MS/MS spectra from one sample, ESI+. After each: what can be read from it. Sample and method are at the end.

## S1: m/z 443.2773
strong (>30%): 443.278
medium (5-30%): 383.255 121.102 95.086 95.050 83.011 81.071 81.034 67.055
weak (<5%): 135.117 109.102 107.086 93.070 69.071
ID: Ion C25H40NaO5+, likely [M+Na]+ of C25H40O5; structure open. Eluted at 6.8 min.
Peak formulas, by exact mass: 443.278: C25H40NaO5+ (precursor); 135.117: C10H15+; 121.102: C9H13+; 109.102: C8H13+; 107.086: C8H11+; 95.086: C7H11+; 95.050: C6H7O+; 93.070: C7H9+; 83.011: C2H4NaO2+; 81.071: C6H9+; 81.034: C5H5O+; 69.071: C5H9+; 67.055: C5H7+

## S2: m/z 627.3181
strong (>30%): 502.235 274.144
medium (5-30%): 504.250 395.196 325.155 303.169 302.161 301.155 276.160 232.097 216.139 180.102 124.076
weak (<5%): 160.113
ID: Ion formula probably C36H43N4O6+. A better scan would help confirm this. Eluted at 4.5 min.
Peak formulas, by exact mass: 504.250: C29H34N3O5+; 502.235: C29H32N3O5+; 325.155: C19H21N2O3+; 302.161: C14H24NO6+; 301.155: C17H21N2O3+; 276.160: C16H22NO3+; 274.144: C16H20NO3+; 232.097: C13H14NO3+; 216.139: C14H18NO+; 180.102: C10H14NO2+; 160.113: C11H14N+; 124.076: C7H10NO+

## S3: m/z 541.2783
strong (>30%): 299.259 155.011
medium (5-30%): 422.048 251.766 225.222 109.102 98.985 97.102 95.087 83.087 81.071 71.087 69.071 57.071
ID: Tentatively the lipid LPI 15:0 (C24H47O12P, [M+H-H2O]+). Eluted at 4.8 min.
Peak formulas, by exact mass: 299.259: C18H35O3+; 225.222: C15H29O+; 155.011: C3H8O5P+; 109.102: C8H13+; 98.985: H4O4P+; 97.102: C7H13+; 95.087: C7H11+; 83.087: C6H11+; 81.071: C6H9+; 71.087: C5H11+; 69.071: C5H9+; 57.071: C4H9+

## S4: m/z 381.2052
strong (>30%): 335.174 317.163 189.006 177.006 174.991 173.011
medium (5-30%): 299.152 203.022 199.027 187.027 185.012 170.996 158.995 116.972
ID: No confident match or formula. Eluted at 6.4 min.

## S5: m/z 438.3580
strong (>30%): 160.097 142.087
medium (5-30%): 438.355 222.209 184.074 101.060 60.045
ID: Ion C26H48NO4+, likely [M+H]+ of C26H47NO4; structure open. Eluted at 5.2 min.
Peak formulas, by exact mass: 438.355: C26H48NO4+ (precursor); 160.097: C7H14NO3+; 142.087: C7H12NO2+; 101.060: C5H9O2+; 60.045: C2H6NO+

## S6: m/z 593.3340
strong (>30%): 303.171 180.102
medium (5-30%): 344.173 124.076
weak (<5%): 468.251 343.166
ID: [M+H]+ of C33H44N4O6, probably Urobilinogen, CCC1=C(C)C(Cc2[nH]c(Cc3[nH]c(CC4NC(=O)C(C)=C4CC)c(C)c3CCC(=O)O)c(CCC(=O)O)c2C)NC1=O. Eluted at 4.5 min.
Possible structures for C33H44N4O6 [M+H]+ (probability): Urobilinogen, CCC1=C(C)C(Cc2[nH]c(Cc3[nH]c(CC4NC(=O)C(C)=C4CC)c(C)c3CCC(=O)O)c(CCC(=O)O)c2C)NC1=O 71%; CCC1=C(C)C(Cc2[nH]c(Cc3[nH]c(CC4NC(=O)C(CC)=C4C)c(C)c3CCC(=O)O)c(CCC(=O)O)c2C)NC1=O 6%; something else 23%
Peak formulas, by exact mass: 468.251: C26H34N3O5+; 303.171: C17H23N2O3+; 180.102: C10H14NO2+; 124.076: C7H10NO+

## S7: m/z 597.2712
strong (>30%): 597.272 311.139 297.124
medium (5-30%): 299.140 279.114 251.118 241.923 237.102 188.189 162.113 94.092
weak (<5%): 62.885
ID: Ion formula probably C34H37N4O6+. Eluted at 4.7 min.
Peak formulas, by exact mass: 597.272: C34H37N4O6+ (precursor); 311.139: C18H19N2O3+; 299.140: C17H19N2O3+; 297.124: C17H17N2O3+; 279.114: C17H15N2O2+; 251.118: C16H15N2O+; 162.113: C7H16NO3+

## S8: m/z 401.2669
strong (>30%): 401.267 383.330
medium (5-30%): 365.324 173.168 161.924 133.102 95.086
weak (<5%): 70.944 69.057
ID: Ion formula probably C23H38NaO4+. Another ion of the same compound would help confirm this. Eluted at 6.9 min.

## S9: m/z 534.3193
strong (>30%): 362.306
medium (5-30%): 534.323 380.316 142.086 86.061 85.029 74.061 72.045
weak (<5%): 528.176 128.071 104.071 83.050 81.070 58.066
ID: Tentative formulas, best first: C26H49NO8P+, score 0.54. Top candidate: [M+H]+ of C26H48NO8P. If C26H49NO8P+: fragment formulas: 380.316 C23H42NO3+, 362.306 C23H40NO2+, 142.086 C7H12NO2+, 86.061 C4H8NO+, 85.029 C4H5O2+, 81.070 C6H9+, 74.061 C3H8NO+, 72.045 C3H6NO+. Eluted at 4.4 min.

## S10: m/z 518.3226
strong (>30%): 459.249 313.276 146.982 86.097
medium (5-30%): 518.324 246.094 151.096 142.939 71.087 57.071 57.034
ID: Likely the lipid LPC 16:0 (C24H50NO7P, [M+Na]+). Eluted at 5.1 min.
Peak formulas, by exact mass: 518.324: C24H50NNaO7P+ (precursor); 459.249: C21H41NaO7P+ (loss of C3H9N); 313.276: C19H37O3+; 151.096: C6H15O4+; 146.982: C2H5NaO4P+; 86.097: C5H12N+; 71.087: C5H11+; 57.071: C4H9+; 57.034: C3H5O+

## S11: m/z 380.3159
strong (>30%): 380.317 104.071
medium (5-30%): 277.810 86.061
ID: Ion C23H42NO3+, likely [M+H]+ of C23H41NO3; structure open. Eluted at 4.5 min.
Peak formulas, by exact mass: 380.317: C23H42NO3+ (precursor); 104.071: C4H10NO2+; 86.061: C4H8NO+

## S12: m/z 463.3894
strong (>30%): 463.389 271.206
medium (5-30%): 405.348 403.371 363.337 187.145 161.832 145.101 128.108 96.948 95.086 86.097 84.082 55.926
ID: Ion formula probably C28H51N2O3+. Eluted at 4.7 min.
Peak formulas, by exact mass: 463.389: C28H51N2O3+ (precursor); 405.348: C25H45N2O2+ (loss of C3H6O); 403.371: C26H47N2O+ (loss of C2H4O2); 363.337: C23H43N2O+; 187.145: C9H19N2O2+; 145.101: C11H13+; 128.108: C7H14NO+; 95.086: C7H11+; 86.097: C5H12N+; 84.082: C5H10N+

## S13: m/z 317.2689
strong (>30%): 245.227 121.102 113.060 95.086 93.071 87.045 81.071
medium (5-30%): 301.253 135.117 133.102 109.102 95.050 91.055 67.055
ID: Ion formula probably C18H37O4+. Eluted at 6.0 min.
Possible structures for C18H36O4 [M+H]+ (probability): 10,18-dihydroxyoctadecanoic acid, O=C(O)CCCCCCCCC(O)CCCCCCCCO 5%; 9,10-Dihydroxystearic acid, CCCCCCCCC(O)C(O)CCCCCCCC(=O)O 4%; 9,18-dihydroxyoctadecanoic acid, O=C(O)CCCCCCCC(O)CCCCCCCCCO 4%; something else 87%
Peak formulas, by exact mass: 245.227: C18H29+ (loss of H8O4); 135.117: C10H15+; 133.102: C10H13+; 121.102: C9H13+; 113.060: C6H9O2+; 109.102: C8H13+; 95.086: C7H11+; 95.050: C6H7O+; 93.071: C7H9+; 91.055: C7H7+; 87.045: C4H7O2+; 81.071: C6H9+; 67.055: C5H7+

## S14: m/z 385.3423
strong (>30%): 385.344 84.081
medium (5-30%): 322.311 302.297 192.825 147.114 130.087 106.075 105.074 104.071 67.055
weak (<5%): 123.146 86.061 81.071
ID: Ion C22H45N2O3+, likely [M+H]+ of C22H44N2O3; structure open. Class: Carboxylic acids and derivatives. Eluted at 5.1 min.
Possible structures for C22H44N2O3 [M+H]+ (probability): 2-amino-6-(hexadecanoylamino)hexanoic acid, CCCCCCCCCCCCCCCC(=O)NCCCCC(N)C(=O)O 18%; Lys-C16:0, CCCCCCCCCCCCCCCC(=O)NC(CCCCN)C(=O)O 12%; something else 70%
Peak formulas, by exact mass: 385.344: C22H45N2O3+ (precursor); 322.311: C21H40NO+ (loss of CH5NO2); 147.114: C6H15N2O2+; 130.087: C6H12NO2+; 104.071: C4H10NO2+; 86.061: C4H8NO+; 84.081: C5H10N+; 81.071: C6H9+; 67.055: C5H7+

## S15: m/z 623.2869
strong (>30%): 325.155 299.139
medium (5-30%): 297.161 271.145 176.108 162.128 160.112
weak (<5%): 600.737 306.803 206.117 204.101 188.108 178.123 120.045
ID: Low-mass fragments fit 162.128 C11H16N+, 160.112 C11H14N+. Eluted at 4.5 min.

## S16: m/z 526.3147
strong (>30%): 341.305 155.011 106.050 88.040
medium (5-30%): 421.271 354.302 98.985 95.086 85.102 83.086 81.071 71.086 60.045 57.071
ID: Tentatively the lipid LPS 18:0 (C24H48NO9P, [M+H]+). Eluted at 5.6 min.
Peak formulas, by exact mass: 354.302: C21H40NO3+; 341.305: C21H41O3+; 155.011: C3H8O5P+; 106.050: C3H8NO3+; 98.985: H4O4P+; 95.086: C7H11+; 88.040: C3H6NO2+; 85.102: C6H13+; 83.086: C6H11+; 81.071: C6H9+; 71.086: C5H11+; 60.045: C2H6NO+; 57.071: C4H9+

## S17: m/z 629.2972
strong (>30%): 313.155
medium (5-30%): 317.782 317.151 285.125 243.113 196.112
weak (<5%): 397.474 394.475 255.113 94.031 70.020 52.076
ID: Ion formula probably C35H41N4O7+. Class: Tetrapyrroles and derivatives. Eluted at 5.0 min.
Peak formulas, by exact mass: 317.151: C17H21N2O4+; 313.155: C18H21N2O3+; 285.125: C16H17N2O3+; 255.113: C15H15N2O2+; 243.113: C14H15N2O2+; 196.112: C14H14N+

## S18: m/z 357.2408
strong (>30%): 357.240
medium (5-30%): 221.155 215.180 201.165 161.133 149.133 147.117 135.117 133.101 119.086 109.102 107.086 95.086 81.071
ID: Ion formula probably C21H34NaO3+. Another ion of the same compound would help confirm this. Eluted at 5.5 min.
Peak formulas, by exact mass: 357.240: C21H34NaO3+ (precursor); 221.155: C14H21O2+; 215.180: C16H23+; 201.165: C15H21+; 161.133: C12H17+; 149.133: C11H17+; 147.117: C11H15+; 135.117: C10H15+; 133.101: C10H13+; 119.086: C9H11+; 109.102: C8H13+; 107.086: C8H11+; 95.086: C7H11+; 81.071: C6H9+

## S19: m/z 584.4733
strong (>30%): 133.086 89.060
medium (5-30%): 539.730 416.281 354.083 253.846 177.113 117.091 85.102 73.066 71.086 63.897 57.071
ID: Tentatively CCCCCCCCCCCCCCOCCOCCOCCOCCOCCOCCOCCOCCO or a related isomer (C30H62O9, [M+NH4]+). Eluted at 6.4 min.
Possible structures for C30H62O9 [M+NH4]+ (probability): CCCCCCCCCCCCCCOCCOCCOCCOCCOCCOCCOCCOCCO 60%; something else 40%
Peak formulas, by exact mass: 177.113: C8H17O4+; 133.086: C6H13O3+; 117.091: C6H13O2+; 89.060: C4H9O2+; 85.102: C6H13+; 73.066: C4H9O+; 71.086: C5H11+; 57.071: C4H9+

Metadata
Organism or sample type: Homo sapiens
Instrument: Q Exactive
Study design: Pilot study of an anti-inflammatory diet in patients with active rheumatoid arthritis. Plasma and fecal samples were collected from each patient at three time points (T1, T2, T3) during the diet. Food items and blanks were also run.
Sample: extract: methanol-water (1:1); time: visit T3; method: C18 reverse phase, ESI positive, Q Exactive; clinical group: rheumatoid arthritis; material: feces; treatment: anti-inflammatory diet
Dataset: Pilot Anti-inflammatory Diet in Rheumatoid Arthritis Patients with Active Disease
